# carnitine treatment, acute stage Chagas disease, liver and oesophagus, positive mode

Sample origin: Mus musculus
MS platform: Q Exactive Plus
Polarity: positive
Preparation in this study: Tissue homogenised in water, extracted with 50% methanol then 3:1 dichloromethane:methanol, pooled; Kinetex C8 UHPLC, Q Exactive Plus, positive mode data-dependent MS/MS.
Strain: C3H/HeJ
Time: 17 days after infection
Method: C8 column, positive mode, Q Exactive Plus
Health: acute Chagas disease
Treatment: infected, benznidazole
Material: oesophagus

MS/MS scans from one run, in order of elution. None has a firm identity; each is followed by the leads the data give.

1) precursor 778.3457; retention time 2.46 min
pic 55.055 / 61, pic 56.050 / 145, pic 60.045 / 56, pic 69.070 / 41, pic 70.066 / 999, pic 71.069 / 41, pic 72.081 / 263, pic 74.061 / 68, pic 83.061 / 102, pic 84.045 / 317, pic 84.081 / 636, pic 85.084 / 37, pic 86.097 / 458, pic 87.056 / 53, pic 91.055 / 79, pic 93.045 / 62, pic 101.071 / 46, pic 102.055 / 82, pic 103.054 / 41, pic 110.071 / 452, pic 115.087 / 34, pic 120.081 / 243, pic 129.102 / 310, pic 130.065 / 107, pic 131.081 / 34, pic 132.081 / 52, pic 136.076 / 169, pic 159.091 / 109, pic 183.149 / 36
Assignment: Fragments with one fitting formula: 159.091 C10H11N2+, 132.081 C9H10N+, 130.065 C9H8N+, 120.081 C8H10N+, 110.071 C5H8N3+, 102.055 C4H8NO2+, 93.045 C5H5N2+, 91.055 C7H7+, 87.056 C3H7N2O+, 86.097 C5H12N+, 84.081 C5H10N+, 84.045 C4H6NO+, 83.061 C4H7N2+, 74.061 C3H8NO+, 72.081 C4H10N+, 70.066 C4H8N+, 60.045 C2H6NO+, 56.050 C3H6N+, 55.055 C4H7+. Possible markers: 120.081 (phenylalanine immonium), 110.071 (histidine immonium), 86.097 (leucine or isoleucine immonium). No confident formula. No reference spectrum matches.

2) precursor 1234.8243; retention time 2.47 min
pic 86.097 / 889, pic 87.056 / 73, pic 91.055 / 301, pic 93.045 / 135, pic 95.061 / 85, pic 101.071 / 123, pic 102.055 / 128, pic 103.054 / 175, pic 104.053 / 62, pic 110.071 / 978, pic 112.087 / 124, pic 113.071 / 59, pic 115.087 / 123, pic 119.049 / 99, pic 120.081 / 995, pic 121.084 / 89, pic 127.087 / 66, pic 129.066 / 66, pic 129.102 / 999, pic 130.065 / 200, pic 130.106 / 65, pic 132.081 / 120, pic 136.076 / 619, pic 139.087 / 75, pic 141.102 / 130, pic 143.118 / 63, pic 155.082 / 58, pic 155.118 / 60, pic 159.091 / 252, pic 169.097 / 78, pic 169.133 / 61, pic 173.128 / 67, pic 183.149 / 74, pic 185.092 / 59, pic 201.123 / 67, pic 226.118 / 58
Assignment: Fragments with one fitting formula: 159.091 C10H11N2+, 132.081 C9H10N+, 130.065 C9H8N+, 129.066 C5H9N2O2+, 120.081 C8H10N+, 115.087 C5H11N2O+, 113.071 C5H9N2O+, 112.087 C5H10N3+, 110.071 C5H8N3+, 103.054 C8H7+, 102.055 C4H8NO2+, 101.071 C4H9N2O+, 95.061 C5H7N2+, 93.045 C5H5N2+, 91.055 C7H7+, 87.056 C3H7N2O+, 86.097 C5H12N+. Possible markers: 159.091 (tryptophan immonium), 130.065 (indole methylene), 120.081 (phenylalanine immonium). No confident formula. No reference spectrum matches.

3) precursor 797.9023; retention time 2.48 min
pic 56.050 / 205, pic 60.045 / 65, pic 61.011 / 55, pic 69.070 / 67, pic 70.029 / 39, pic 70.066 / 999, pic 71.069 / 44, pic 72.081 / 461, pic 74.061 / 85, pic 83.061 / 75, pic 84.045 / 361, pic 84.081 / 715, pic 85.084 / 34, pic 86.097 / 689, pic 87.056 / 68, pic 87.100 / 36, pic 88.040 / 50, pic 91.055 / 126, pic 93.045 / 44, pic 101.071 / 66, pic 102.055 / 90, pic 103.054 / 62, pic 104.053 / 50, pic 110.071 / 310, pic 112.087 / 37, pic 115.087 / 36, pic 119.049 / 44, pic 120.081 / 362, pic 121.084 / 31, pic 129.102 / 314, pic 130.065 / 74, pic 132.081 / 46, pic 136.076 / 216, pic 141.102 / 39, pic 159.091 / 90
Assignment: Fragments with one fitting formula: 159.091 C10H11N2+, 130.065 C9H8N+, 120.081 C8H10N+, 110.071 C5H8N3+, 103.054 C8H7+, 102.055 C4H8NO2+, 101.071 C4H9N2O+, 91.055 C7H7+, 88.040 C3H6NO2+, 87.056 C3H7N2O+, 86.097 C5H12N+, 84.081 C5H10N+, 84.045 C4H6NO+, 83.061 C4H7N2+, 74.061 C3H8NO+, 72.081 C4H10N+, 70.066 C4H8N+, 69.070 C5H9+, 60.045 C2H6NO+, 56.050 C3H6N+. Possible markers: 120.081 (phenylalanine immonium), 110.071 (histidine immonium), 86.097 (leucine or isoleucine immonium). No confident formula. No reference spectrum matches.

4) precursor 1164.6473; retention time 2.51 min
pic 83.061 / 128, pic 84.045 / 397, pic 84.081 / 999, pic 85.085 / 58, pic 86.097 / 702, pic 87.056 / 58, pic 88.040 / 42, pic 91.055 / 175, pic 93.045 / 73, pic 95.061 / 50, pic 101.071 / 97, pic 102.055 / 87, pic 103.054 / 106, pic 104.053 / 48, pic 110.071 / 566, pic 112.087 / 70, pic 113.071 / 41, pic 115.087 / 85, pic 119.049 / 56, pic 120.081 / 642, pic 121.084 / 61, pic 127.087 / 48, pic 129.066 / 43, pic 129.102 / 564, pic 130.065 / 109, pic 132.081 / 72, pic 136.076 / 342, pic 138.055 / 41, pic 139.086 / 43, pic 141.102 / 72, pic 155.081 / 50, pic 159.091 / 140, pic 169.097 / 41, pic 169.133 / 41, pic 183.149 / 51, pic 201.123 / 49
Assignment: Fragments with one fitting formula: 159.091 C10H11N2+, 132.081 C9H10N+, 130.065 C9H8N+, 120.081 C8H10N+, 115.087 C5H11N2O+, 110.071 C5H8N3+, 103.054 C8H7+, 102.055 C4H8NO2+, 101.071 C4H9N2O+, 95.061 C5H7N2+, 93.045 C5H5N2+, 91.055 C7H7+, 87.056 C3H7N2O+, 86.097 C5H12N+, 84.081 C5H10N+, 84.045 C4H6NO+, 83.061 C4H7N2+. Possible markers: 120.081 (phenylalanine immonium), 110.071 (histidine immonium), 91.055 (benzyl or tropylium). No confident formula. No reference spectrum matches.

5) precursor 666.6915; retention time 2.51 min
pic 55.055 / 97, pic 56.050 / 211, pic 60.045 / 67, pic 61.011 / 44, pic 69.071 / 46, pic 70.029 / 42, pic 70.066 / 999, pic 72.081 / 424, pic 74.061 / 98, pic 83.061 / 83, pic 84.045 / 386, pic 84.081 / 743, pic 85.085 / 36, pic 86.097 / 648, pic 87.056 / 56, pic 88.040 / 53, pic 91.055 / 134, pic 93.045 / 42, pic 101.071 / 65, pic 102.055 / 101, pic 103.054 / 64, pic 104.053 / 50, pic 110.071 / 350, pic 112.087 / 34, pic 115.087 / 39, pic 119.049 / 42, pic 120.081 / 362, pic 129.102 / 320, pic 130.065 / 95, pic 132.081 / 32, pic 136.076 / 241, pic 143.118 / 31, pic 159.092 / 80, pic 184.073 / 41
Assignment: Candidate ion formulas, none certain: C47H88N+ 0.57. Assuming C47H88N+: fragments: 103.054 C8H7+, 91.055 C7H7+, 69.071 C5H9+, 55.055 C4H7+. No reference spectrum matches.

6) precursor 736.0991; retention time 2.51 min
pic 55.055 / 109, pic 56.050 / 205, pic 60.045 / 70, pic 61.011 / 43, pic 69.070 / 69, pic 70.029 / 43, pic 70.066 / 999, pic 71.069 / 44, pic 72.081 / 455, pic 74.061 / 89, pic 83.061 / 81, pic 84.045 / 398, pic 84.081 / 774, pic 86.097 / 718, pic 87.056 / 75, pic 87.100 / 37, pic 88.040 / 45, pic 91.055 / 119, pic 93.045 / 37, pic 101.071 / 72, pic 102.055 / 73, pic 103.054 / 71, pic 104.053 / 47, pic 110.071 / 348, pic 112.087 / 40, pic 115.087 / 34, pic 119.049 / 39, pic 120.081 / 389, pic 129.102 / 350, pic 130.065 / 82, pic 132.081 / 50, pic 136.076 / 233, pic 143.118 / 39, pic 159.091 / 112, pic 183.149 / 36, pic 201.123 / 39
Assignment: Fragments with one fitting formula: 159.091 C10H11N2+, 132.081 C9H10N+, 130.065 C9H8N+, 120.081 C8H10N+, 110.071 C5H8N3+, 103.054 C8H7+, 102.055 C4H8NO2+, 101.071 C4H9N2O+, 91.055 C7H7+, 87.056 C3H7N2O+, 86.097 C5H12N+, 84.081 C5H10N+, 84.045 C4H6NO+, 83.061 C4H7N2+, 74.061 C3H8NO+, 72.081 C4H10N+, 70.066 C4H8N+, 69.070 C5H9+, 60.045 C2H6NO+, 56.050 C3H6N+, 55.055 C4H7+. Possible markers: 120.081 (phenylalanine immonium), 110.071 (histidine immonium), 86.097 (leucine or isoleucine immonium). Candidate ion formulas, none certain: C22H32N3O21P2+ 0.50. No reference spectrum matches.

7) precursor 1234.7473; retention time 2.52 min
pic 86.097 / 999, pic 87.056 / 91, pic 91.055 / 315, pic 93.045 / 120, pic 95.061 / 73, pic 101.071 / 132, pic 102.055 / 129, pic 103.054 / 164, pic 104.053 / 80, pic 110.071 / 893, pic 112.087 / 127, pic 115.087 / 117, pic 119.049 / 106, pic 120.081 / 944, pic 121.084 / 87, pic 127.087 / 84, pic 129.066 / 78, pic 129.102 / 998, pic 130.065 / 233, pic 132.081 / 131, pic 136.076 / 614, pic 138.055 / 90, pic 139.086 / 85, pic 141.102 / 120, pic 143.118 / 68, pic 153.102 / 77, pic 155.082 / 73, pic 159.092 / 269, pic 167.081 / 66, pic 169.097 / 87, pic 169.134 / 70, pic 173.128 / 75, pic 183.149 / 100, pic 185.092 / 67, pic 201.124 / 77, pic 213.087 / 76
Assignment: Fragments with one fitting formula: 159.092 C10H11N2+, 132.081 C9H10N+, 130.065 C9H8N+, 129.066 C5H9N2O2+, 120.081 C8H10N+, 115.087 C5H11N2O+, 112.087 C5H10N3+, 110.071 C5H8N3+, 103.054 C8H7+, 102.055 C4H8NO2+, 101.071 C4H9N2O+, 95.061 C5H7N2+, 93.045 C5H5N2+, 91.055 C7H7+, 87.056 C3H7N2O+, 86.097 C5H12N+. Possible markers: 159.092 (tryptophan immonium), 130.065 (indole methylene), 120.081 (phenylalanine immonium). No confident formula. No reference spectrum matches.

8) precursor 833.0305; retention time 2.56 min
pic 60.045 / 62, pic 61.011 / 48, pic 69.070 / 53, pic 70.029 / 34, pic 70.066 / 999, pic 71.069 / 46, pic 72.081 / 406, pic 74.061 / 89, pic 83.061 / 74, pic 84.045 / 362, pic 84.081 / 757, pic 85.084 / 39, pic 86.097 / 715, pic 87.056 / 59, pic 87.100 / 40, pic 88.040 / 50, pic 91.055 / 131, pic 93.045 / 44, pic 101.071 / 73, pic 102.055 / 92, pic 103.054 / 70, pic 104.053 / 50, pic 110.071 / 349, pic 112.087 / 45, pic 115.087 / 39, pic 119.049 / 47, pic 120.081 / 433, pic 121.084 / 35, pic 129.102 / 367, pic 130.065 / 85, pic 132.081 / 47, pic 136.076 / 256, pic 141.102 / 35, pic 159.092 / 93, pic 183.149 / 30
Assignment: Fragments with one fitting formula: 159.092 C10H11N2+, 130.065 C9H8N+, 120.081 C8H10N+, 110.071 C5H8N3+, 103.054 C8H7+, 102.055 C4H8NO2+, 101.071 C4H9N2O+, 91.055 C7H7+, 88.040 C3H6NO2+, 87.056 C3H7N2O+, 86.097 C5H12N+, 84.081 C5H10N+, 84.045 C4H6NO+, 83.061 C4H7N2+, 74.061 C3H8NO+, 72.081 C4H10N+, 70.066 C4H8N+, 69.070 C5H9+, 60.045 C2H6NO+. Possible markers: 120.081 (phenylalanine immonium), 110.071 (histidine immonium), 86.097 (leucine or isoleucine immonium). No confident formula. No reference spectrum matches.

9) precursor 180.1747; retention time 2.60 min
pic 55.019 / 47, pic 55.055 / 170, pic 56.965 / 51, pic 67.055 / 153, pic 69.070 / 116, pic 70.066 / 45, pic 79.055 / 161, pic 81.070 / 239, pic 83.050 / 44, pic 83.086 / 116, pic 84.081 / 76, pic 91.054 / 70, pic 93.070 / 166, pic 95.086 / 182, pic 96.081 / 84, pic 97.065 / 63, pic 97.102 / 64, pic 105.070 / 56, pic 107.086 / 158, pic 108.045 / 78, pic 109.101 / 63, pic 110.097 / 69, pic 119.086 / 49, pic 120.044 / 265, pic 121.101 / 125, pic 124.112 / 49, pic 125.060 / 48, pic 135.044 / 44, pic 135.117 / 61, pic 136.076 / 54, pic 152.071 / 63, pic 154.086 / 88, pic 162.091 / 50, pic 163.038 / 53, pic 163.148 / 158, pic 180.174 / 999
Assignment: Ion formula C12H22N+; adduct and structure open.
Assigned peaks: 55.055: C4H7+; 67.055: C5H7+; 69.070: C5H9+; 70.066: C4H8N+; 79.055: C6H7+; 81.070: C6H9+ (C6H13N lost); 83.086: C6H11+ (C6H11N lost); 84.081: C5H10N+ (C7H12 lost); 91.054: C7H7+ (C5H15N lost); 93.070: C7H9+ (C5H13N lost); 95.086: C7H11+ (C5H11N lost); 96.081: C6H10N+ (C6H12 lost); 97.102: C7H13+ (C5H9N lost); 107.086: C8H11+ (C4H11N lost); 109.101: C8H13+ (C4H9N lost); 110.097: C7H12N+ (C5H10 lost); 121.101: C9H13+ (C3H9N lost); 124.112: C8H14N+ (C4H8 lost); 135.117: C10H15+ (C2H7N lost); 163.148: C12H19+ (NH3 lost); 180.174: C12H22N+ precursor

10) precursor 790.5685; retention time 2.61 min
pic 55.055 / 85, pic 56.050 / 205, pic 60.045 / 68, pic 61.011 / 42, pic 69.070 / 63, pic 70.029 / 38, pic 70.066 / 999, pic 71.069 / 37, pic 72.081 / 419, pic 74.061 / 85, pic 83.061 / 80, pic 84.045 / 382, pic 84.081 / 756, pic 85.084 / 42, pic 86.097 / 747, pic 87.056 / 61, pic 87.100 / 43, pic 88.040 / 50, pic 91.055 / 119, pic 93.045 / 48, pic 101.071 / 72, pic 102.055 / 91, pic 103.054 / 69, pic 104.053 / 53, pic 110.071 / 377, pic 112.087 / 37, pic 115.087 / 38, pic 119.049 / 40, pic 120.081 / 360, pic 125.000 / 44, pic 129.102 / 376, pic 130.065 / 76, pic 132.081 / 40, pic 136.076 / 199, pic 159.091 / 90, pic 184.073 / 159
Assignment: Fragments with one fitting formula: 159.091 C10H11N2+, 130.065 C9H8N+, 120.081 C8H10N+, 110.071 C5H8N3+, 103.054 C8H7+, 102.055 C4H8NO2+, 101.071 C4H9N2O+, 91.055 C7H7+, 88.040 C3H6NO2+, 87.056 C3H7N2O+, 86.097 C5H12N+, 84.081 C5H10N+, 84.045 C4H6NO+, 83.061 C4H7N2+, 74.061 C3H8NO+, 72.081 C4H10N+, 70.066 C4H8N+, 69.070 C5H9+, 60.045 C2H6NO+, 56.050 C3H6N+, 55.055 C4H7+. Possible markers: 120.081 (phenylalanine immonium), 110.071 (histidine immonium), 84.081 (lysine or pipecolate immonium). No confident formula. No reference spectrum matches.

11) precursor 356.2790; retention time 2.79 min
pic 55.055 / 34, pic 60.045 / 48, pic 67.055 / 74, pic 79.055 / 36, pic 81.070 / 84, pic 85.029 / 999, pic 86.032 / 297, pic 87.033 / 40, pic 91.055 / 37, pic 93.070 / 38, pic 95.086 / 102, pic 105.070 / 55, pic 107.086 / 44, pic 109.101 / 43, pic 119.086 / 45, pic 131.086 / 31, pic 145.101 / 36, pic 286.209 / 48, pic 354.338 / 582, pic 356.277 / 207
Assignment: Tentative composition C20H38NO4+.
Assigned peaks: 60.045: C2H6NO+; 67.055: C5H7+; 81.070: C6H9+; 85.029: C4H5O2+; 95.086: C7H11+; 105.070: C8H9+; 107.086: C8H11+; 109.101: C8H13+; 119.086: C9H11+; 356.277: C20H38NO4+ precursor

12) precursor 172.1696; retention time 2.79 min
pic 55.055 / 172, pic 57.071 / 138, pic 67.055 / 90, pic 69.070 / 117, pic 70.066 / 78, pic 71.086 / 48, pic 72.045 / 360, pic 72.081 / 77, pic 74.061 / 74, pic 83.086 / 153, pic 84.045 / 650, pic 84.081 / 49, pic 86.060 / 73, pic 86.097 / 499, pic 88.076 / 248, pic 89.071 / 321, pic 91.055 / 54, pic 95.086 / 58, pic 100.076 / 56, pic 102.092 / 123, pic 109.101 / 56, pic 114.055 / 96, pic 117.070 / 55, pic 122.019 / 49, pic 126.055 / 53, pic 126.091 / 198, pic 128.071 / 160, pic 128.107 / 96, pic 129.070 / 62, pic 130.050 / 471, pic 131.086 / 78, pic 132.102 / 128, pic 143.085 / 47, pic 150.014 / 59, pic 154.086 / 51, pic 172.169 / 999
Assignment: C10H22NO+; most likely C10H21NO as [M+H]+. No structure assigned.
Assigned peaks: 55.055: C4H7+; 57.071: C4H9+; 67.055: C5H7+; 69.070: C5H9+; 70.066: C4H8N+; 71.086: C5H11+; 72.045: C3H6NO+; 72.081: C4H10N+; 74.061: C3H8NO+ (C7H14 lost); 83.086: C6H11+ (C4H11NO lost); 84.081: C5H10N+ (C5H12O lost); 86.060: C4H8NO+ (C6H14 lost); 86.097: C5H12N+ (C5H10O lost); 88.076: C4H10NO+ (C6H12 lost); 95.086: C7H11+ (C3H11NO lost); 100.076: C5H10NO+ (C5H12 lost); 102.092: C5H12NO+ (C5H10 lost); 109.101: C8H13+ (C2H9NO lost); 128.107: C7H14NO+ (C3H8 lost); 172.169: C10H22NO+ precursor
Structure candidates for C10H21NO [M+H]+, most likely first: N,N-Dimethyloctanamide, CCCCCCCC(=O)N(C)C (0.17); Decanamide, CCCCCCCCCC(N)=O (0.05); other (0.78)

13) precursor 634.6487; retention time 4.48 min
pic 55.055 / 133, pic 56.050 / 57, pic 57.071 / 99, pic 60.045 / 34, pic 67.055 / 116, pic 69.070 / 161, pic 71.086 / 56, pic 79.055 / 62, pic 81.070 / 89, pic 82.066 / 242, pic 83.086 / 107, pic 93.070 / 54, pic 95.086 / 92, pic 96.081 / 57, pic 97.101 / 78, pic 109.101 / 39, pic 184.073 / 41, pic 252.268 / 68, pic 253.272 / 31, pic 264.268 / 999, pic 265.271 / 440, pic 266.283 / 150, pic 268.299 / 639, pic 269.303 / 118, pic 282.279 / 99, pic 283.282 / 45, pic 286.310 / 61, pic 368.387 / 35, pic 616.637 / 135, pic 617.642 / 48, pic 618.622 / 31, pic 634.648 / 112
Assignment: C42H84NO2+; most likely C42H83NO2 as [M+H]+. No structure assigned.
Assigned peaks: 55.055: C4H7+; 56.050: C3H6N+; 57.071: C4H9+; 67.055: C5H7+; 69.070: C5H9+; 71.086: C5H11+; 79.055: C6H7+; 81.070: C6H9+; 82.066: C5H8N+; 83.086: C6H11+; 93.070: C7H9+; 95.086: C7H11+; 96.081: C6H10N+; 97.101: C7H13+; 252.268: C17H34N+; 264.268: C18H34N+; 268.299: C18H38N+; 282.279: C18H36NO+; 286.310: C18H40NO+; 616.637: C42H82NO+ (H2O lost); 634.648: C42H84NO2+ precursor
Structure candidates for C42H83NO2 [M+H]+, most likely first: N-[(2S,3R)-3-hydroxyoctadecan-2-yl]tetracos-15-enamide, CCCCCCCCC=CCCCCCCCCCCCCCC(=O)NC(C)C(O)CCCCCCCCCCCCCCC (0.15); CCCCCCCCC=CCCCCCCCCCCCCCC(=O)NCCCCCCCCCCCCCCCCCCO (in silico) (0.07); other (0.78)

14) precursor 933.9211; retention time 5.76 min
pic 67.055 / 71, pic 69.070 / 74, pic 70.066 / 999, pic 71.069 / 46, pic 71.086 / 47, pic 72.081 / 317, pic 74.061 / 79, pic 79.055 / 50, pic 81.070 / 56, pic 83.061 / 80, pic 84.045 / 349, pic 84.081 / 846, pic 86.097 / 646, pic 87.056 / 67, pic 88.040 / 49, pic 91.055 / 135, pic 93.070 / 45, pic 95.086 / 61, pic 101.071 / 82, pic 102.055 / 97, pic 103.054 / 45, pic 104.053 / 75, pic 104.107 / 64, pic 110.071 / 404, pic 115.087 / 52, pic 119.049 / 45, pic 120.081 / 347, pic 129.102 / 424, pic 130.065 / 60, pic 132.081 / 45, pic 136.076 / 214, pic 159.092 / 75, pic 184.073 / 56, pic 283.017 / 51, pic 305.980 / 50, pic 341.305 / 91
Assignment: Fragments with one fitting formula: 159.092 C10H11N2+, 130.065 C9H8N+, 120.081 C8H10N+, 115.087 C5H11N2O+, 110.071 C5H8N3+, 104.107 C5H14NO+, 102.055 C4H8NO2+, 101.071 C4H9N2O+, 95.086 C7H11+, 91.055 C7H7+, 87.056 C3H7N2O+, 86.097 C5H12N+, 84.081 C5H10N+, 84.045 C4H6NO+, 83.061 C4H7N2+, 81.070 C6H9+, 74.061 C3H8NO+, 72.081 C4H10N+, 70.066 C4H8N+, 69.070 C5H9+, 67.055 C5H7+. Possible markers: 120.081 (phenylalanine immonium), 110.071 (histidine immonium), 84.081 (lysine or pipecolate immonium). No confident formula. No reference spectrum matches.

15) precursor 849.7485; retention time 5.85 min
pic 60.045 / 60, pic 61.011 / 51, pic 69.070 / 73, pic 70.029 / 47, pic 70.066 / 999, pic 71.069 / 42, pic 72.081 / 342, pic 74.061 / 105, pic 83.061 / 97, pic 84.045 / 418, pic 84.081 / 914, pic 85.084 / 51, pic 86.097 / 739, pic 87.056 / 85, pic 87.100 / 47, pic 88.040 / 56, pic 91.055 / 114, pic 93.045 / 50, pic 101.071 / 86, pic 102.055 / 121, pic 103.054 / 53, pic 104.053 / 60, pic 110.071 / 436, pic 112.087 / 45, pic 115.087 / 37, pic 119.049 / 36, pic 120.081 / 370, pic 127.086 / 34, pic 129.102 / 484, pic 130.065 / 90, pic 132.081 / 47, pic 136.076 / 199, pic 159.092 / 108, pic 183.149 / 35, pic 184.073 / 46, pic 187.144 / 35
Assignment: Fragments with one fitting formula: 159.092 C10H11N2+, 130.065 C9H8N+, 120.081 C8H10N+, 110.071 C5H8N3+, 103.054 C8H7+, 102.055 C4H8NO2+, 101.071 C4H9N2O+, 93.045 C5H5N2+, 91.055 C7H7+, 88.040 C3H6NO2+, 87.056 C3H7N2O+, 86.097 C5H12N+, 84.081 C5H10N+, 84.045 C4H6NO+, 83.061 C4H7N2+, 74.061 C3H8NO+, 72.081 C4H10N+, 70.066 C4H8N+, 69.070 C5H9+, 60.045 C2H6NO+. Possible markers: 120.081 (phenylalanine immonium), 110.071 (histidine immonium), 84.081 (lysine or pipecolate immonium). No confident formula. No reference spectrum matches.

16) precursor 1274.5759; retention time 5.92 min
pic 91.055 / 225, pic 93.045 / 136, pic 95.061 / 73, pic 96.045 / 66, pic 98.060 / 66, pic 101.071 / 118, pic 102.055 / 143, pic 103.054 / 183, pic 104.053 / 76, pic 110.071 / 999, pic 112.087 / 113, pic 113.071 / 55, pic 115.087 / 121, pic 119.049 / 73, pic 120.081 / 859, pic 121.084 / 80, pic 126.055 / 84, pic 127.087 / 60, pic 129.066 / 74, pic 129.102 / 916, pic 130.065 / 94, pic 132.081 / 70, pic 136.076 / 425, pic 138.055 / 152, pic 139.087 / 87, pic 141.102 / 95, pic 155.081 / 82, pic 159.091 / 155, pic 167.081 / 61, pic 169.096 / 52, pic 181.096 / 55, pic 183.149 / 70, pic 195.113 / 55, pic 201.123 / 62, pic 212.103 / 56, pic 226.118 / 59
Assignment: Fragments with one fitting formula: 159.091 C10H11N2+, 132.081 C9H10N+, 130.065 C9H8N+, 129.066 C5H9N2O2+, 120.081 C8H10N+, 115.087 C5H11N2O+, 113.071 C5H9N2O+, 112.087 C5H10N3+, 110.071 C5H8N3+, 103.054 C8H7+, 102.055 C4H8NO2+, 101.071 C4H9N2O+, 98.060 C5H8NO+, 96.045 C5H6NO+, 95.061 C5H7N2+, 93.045 C5H5N2+, 91.055 C7H7+. Possible markers: 159.091 (tryptophan immonium), 120.081 (phenylalanine immonium), 110.071 (histidine immonium). No confident formula. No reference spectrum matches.
